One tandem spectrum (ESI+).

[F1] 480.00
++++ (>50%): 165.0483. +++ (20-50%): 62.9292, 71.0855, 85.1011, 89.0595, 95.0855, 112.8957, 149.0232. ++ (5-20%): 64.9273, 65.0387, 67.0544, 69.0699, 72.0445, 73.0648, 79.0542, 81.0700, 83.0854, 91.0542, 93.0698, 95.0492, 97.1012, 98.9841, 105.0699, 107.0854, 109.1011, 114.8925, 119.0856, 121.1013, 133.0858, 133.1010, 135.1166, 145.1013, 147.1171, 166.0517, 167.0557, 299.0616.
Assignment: Likely inorganic or metal-containing ion. A better scan would help confirm this. RT 1520 s.

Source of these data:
Method: pre-defined method, reversed-phase LC-HRMS
Run type: blank
Repository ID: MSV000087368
